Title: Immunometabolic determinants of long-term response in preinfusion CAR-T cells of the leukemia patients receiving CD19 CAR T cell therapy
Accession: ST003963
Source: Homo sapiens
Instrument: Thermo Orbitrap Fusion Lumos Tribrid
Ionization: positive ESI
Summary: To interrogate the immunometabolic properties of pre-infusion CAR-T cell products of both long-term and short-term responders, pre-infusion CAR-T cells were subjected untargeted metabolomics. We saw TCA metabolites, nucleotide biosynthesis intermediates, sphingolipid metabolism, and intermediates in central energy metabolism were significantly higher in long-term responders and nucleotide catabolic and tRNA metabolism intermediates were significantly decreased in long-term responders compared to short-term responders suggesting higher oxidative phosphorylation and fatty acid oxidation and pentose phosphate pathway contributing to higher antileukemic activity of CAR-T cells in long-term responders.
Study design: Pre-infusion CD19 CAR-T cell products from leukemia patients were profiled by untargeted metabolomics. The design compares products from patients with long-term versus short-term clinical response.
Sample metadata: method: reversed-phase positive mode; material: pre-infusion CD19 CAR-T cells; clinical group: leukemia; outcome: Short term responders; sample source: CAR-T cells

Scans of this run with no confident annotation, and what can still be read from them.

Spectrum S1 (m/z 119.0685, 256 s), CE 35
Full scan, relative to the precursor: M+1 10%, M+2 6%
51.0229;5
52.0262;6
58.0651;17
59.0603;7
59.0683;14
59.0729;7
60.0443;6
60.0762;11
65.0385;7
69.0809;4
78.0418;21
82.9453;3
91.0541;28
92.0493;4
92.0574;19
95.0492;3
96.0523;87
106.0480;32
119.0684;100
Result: Composition C8H8N+; not identified further. The selected precursor is its M+1 isotope peak.

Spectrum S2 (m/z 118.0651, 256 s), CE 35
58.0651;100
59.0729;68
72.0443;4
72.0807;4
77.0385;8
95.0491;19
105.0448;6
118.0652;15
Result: Low-mass fragments fit 77.0385 C6H5+. The spectrum may be mixed.

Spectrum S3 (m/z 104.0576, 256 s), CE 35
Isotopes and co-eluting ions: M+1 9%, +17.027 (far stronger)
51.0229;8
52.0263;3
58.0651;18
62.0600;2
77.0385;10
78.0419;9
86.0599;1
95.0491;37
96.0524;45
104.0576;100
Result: Low-mass fragments fit 58.0651 C3H8N+.

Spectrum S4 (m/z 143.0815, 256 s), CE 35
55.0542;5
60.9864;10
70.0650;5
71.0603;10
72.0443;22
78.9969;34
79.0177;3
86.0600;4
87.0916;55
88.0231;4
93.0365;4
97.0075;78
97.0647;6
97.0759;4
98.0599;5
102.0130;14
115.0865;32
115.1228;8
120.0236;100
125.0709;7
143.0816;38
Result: Composition C6H11N2O2+; not identified further. Much of the strong signal is not assigned to this ion. The spectrum may be mixed.

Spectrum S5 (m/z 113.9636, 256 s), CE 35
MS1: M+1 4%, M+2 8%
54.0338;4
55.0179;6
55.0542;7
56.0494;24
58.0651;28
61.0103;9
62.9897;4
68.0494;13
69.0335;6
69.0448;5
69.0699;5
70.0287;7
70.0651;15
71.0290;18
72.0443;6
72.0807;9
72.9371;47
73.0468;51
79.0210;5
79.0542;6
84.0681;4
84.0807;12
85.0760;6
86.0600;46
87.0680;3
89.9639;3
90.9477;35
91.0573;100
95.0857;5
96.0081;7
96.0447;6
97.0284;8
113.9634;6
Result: Not annotated.

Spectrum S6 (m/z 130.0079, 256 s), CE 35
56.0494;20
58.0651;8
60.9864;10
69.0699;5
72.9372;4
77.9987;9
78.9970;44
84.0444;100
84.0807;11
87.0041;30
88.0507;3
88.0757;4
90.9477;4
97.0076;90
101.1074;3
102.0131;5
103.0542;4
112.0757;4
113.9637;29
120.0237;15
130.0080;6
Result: No annotation.

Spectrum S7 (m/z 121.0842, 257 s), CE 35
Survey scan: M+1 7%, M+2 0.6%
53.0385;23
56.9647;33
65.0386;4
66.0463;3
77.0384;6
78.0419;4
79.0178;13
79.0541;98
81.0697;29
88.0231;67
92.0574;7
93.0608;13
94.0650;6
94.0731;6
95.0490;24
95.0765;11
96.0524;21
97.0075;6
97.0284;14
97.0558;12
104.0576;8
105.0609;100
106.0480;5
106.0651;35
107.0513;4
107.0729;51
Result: Composition C8H10N+; not identified further. The selected precursor is its M+1 isotope peak.

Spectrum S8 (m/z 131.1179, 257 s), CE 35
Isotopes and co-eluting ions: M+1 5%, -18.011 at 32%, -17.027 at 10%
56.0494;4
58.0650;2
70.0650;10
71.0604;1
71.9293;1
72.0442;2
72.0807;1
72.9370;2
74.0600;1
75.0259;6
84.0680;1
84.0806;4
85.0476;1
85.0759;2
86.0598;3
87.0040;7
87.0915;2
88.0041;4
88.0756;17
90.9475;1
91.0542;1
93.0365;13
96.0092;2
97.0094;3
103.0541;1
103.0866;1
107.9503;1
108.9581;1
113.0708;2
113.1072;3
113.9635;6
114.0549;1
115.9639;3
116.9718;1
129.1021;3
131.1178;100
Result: Composition C6H15N2O+; not identified further. Possibly formed in the source.
